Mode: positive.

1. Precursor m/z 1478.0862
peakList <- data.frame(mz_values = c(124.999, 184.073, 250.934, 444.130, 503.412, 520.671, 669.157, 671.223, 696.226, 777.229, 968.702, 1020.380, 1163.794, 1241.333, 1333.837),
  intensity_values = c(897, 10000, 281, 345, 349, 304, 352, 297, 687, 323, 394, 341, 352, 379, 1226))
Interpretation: Likely the lipid PE O-36:3 (C41H78NO7P, [2M+Na]+). Another ion of the same compound would help confirm this. RT 3470 s.

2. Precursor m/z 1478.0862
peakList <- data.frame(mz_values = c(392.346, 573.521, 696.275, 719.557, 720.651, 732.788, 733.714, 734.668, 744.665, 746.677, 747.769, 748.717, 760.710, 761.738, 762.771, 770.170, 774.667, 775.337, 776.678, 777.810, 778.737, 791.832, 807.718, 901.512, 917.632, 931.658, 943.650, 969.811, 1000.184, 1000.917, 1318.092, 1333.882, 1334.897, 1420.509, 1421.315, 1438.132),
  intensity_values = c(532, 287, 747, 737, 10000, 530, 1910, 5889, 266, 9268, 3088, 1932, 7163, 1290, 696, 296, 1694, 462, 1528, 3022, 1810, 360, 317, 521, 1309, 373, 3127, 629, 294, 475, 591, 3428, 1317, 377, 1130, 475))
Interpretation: Tentative composition C82H156N2NaO14P2+. Another ion of the same compound would help confirm this. Some main peaks are unassigned, so the spectrum may be mixed. RT 3471 s.

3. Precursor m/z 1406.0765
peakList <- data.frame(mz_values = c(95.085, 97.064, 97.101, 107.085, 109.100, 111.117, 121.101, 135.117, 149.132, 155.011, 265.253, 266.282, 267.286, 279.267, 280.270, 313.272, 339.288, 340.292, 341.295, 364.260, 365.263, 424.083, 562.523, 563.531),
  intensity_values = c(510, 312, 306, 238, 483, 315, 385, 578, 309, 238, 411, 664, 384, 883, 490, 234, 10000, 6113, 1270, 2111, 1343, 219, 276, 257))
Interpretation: By mass alone: 135.117 C10H15+, 95.085 C7H11+. RT 3473 s.

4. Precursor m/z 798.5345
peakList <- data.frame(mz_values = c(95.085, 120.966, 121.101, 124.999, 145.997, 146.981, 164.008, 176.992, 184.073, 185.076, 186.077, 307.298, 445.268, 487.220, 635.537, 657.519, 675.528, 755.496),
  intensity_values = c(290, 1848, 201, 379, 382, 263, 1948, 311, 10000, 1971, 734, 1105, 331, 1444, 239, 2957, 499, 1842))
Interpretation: Tentative composition C45H78NNaO7P+. Class: Glycerophospholipids. RT 3480 s.
Annotated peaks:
  164.008 C2H8NNaO4P+
  307.298 C21H39O+
  487.220 C25H37NaO6P+
  657.519 C43H70NaO3+
  755.496 C43H73NaO7P+

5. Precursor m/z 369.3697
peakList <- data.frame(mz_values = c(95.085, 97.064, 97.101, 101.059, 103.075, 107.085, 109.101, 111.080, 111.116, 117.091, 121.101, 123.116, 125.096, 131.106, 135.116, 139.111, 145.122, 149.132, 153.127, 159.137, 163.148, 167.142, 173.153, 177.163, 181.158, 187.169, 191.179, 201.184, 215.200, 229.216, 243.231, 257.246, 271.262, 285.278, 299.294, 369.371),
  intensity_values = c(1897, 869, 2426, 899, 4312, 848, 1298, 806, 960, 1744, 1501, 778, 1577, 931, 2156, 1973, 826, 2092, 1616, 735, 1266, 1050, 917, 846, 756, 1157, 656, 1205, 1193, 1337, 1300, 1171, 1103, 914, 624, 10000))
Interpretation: Tentative composition C24H49O2+. Class: Fatty Acyls. RT 3487 s.
Annotated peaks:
  95.085 C7H11+
  97.064 C6H9O+
  97.101 C7H13+
  101.059 C5H9O2+
  103.075 C5H11O2+
  107.085 C8H11+
  109.101 C8H13+
  111.080 C7H11O+
  111.116 C8H15+
  117.091 C6H13O2+
  121.101 C9H13+
  123.116 C9H15+
  125.096 C8H13O+
  131.106 C7H15O2+
  135.116 C10H15+
  139.111 C9H15O+
  145.122 C8H17O2+
  149.132 C11H17+
  153.127 C10H17O+
  159.137 C9H19O2+
  163.148 C12H19+
  167.142 C11H19O+
  173.153 C10H21O2+
  177.163 C13H21+
  181.158 C12H21O+
  187.169 C11H23O2+
  191.179 C14H23+
  201.184 C12H25O2+
  215.200 C13H27O2+
  229.216 C14H29O2+
  243.231 C15H31O2+
  257.246 C16H33O2+
  271.262 C17H35O2+
  285.278 C18H37O2+
  299.294 C19H39O2+
  369.371 precursor

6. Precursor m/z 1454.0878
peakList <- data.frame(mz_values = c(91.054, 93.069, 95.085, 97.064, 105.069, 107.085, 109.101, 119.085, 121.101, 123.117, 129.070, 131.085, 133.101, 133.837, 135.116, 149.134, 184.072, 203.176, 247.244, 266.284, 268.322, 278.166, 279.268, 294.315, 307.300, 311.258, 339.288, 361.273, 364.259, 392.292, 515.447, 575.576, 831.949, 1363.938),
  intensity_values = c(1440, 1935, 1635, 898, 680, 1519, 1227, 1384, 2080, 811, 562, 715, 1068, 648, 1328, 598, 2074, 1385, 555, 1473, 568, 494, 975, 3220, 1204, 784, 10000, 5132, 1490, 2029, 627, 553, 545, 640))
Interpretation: Tentative composition C80H156N2NaO14P2+. RT 3498 s.
Annotated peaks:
  91.054 C7H7+
  93.069 C7H9+
  95.085 C7H11+
  97.064 C6H9O+
  105.069 C8H9+
  107.085 C8H11+
  109.101 C8H13+
  119.085 C9H11+
  121.101 C9H13+
  123.117 C9H15+
  131.085 C10H11+
  133.101 C10H13+
  135.116 C10H15+
  266.284 C18H36N+
  279.268 C19H35O+
  294.315 C20H40N+

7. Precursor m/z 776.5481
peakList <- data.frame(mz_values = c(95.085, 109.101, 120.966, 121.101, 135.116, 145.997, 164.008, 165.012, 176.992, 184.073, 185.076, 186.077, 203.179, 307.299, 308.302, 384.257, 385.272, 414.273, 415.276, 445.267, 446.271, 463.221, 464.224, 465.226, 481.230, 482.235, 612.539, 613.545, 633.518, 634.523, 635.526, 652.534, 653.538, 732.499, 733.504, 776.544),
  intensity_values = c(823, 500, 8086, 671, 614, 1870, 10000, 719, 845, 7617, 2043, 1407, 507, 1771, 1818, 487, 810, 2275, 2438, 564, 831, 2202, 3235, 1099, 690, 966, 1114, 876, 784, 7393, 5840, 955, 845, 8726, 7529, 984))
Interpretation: Tentative composition C43H80NNaO7P+. Another ion of the same compound would help confirm this. RT 3503 s.

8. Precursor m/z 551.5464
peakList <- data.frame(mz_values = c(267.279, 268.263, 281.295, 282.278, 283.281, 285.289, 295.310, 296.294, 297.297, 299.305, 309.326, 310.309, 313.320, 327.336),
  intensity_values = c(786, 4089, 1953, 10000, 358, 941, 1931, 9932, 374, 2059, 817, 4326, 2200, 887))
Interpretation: [M+H]+ of C35H70N2O2; a weak lead is N-[2-(hexadecanoylamino)ethyl]heptadecanamide, CCCCCCCCCCCCCCCCC(=O)NCCNC(=O)CCCCCCCCCCCCCCC or something close to it. Class: Fatty Acyls. RT 3504 s.
Annotated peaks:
  267.279 C17H35N2+
  268.263 C17H34NO+
  281.295 C18H37N2+
  282.278 C18H36NO+
  285.289 C17H37N2O+
  295.310 C19H39N2+
  296.294 C19H38NO+
  299.305 C18H39N2O+
  309.326 C20H41N2+
  310.309 C20H40NO+
  313.320 C19H41N2O+
  327.336 C20H43N2O+
Possible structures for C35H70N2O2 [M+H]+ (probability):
  N-[2-(hexadecanoylamino)ethyl]heptadecanamide, CCCCCCCCCCCCCCCCC(=O)NCCNC(=O)CCCCCCCCCCCCCCC: 0.57
  N-[3-(hexadecanoylamino)propyl]hexadecanamide, CCCCCCCCCCCCCCCC(=O)NCCCNC(=O)CCCCCCCCCCCCCCC: 0.08
  other: 0.35

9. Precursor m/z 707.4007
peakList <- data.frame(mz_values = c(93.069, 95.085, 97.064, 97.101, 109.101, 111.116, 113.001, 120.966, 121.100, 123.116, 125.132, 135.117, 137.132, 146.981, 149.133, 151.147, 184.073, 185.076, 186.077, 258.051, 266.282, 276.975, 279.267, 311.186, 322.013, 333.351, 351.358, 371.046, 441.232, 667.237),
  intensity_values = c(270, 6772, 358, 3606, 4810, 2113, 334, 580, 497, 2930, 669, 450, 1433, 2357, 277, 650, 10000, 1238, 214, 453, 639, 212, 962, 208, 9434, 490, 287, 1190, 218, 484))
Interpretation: By mass alone: 151.147 C11H19+, 137.132 C10H17+, 125.132 C9H17+, 123.116 C9H15+, 111.116 C8H15+, 109.101 C8H13+, 97.101 C7H13+, 95.085 C7H11+. RT 3507 s.

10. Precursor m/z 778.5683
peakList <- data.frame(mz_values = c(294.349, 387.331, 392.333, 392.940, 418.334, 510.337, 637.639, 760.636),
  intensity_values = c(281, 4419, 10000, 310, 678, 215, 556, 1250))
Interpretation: Composition C45H81NO7P+; not identified further. This scan alone may not settle the call. RT 3521 s.

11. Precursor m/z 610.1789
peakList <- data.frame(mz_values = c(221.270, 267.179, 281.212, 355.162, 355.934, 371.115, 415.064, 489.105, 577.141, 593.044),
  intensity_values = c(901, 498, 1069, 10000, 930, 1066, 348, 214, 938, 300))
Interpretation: Likely siloxane background ion. This scan alone may not settle the call. RT 3523 s.

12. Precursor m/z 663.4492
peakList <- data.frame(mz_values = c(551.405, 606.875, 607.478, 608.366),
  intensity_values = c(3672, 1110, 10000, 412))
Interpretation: Composition C42H64O4P+; not identified further. This scan alone may not settle the call. RT 3525 s.

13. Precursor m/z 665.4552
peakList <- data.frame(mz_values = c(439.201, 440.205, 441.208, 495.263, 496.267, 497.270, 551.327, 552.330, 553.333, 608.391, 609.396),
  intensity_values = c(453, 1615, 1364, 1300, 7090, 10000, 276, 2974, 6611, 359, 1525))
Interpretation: Tentative composition C42H64O4P+. The selected precursor is its M+2 isotope peak. RT 3530 s.

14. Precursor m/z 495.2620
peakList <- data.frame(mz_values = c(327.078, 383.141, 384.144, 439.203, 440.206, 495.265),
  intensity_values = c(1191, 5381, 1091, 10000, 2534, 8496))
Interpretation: [M+H]+ of C30H39O4P; best candidate, uncertain: tris(4-tert-butylphenyl) phosphate, CC(C)(C)c1ccc(OP(=O)(Oc2ccc(C(C)(C)C)cc2)Oc2ccc(C(C)(C)C)cc2)cc1. Class: Organic phosphoric acids and derivatives. RT 3532 s.
Annotated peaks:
  327.078 C18H16O4P+
  383.141 C22H24O4P+
  439.203 C26H32O4P+
  495.265 precursor
Possible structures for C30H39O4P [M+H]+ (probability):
  tris(4-tert-butylphenyl) phosphate, CC(C)(C)c1ccc(OP(=O)(Oc2ccc(C(C)(C)C)cc2)Oc2ccc(C(C)(C)C)cc2)cc1: 0.54
  Tris(tert-butylphenyl) phosphate, CC(C)(C)c1ccccc1OP(=O)(Oc1ccccc1C(C)(C)C)Oc1ccccc1C(C)(C)C: 0.09
  tris[4-(2-methylpropyl)phenyl] phosphate, CC(C)Cc1ccc(OP(=O)(Oc2ccc(CC(C)C)cc2)Oc2ccc(CC(C)C)cc2)cc1: 0.06
  other: 0.31

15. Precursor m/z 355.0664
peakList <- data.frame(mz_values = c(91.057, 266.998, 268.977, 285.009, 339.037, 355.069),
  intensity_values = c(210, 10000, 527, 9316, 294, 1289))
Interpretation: Likely siloxane background ion. RT 3534 s.

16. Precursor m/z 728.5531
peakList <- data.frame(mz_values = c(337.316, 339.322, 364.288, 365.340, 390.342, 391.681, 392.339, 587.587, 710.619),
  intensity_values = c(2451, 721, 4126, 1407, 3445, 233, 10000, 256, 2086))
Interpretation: Composition C41H79NO7P+; not identified further. Class: Glycerophospholipids. This scan alone may not settle the call. RT 3540 s.
Annotated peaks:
  365.340 C24H45O2+

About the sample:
Organism: Homo sapiens
Mass spectrometer: LTQ Orbitrap Velos
Preparation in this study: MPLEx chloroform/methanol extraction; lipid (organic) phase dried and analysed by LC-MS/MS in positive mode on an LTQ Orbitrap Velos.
Sample: method: lipidomics, positive mode; time: 18 hours; treatment: icMERS-CoV infection; material: Calu-3 2B4 cells
Title: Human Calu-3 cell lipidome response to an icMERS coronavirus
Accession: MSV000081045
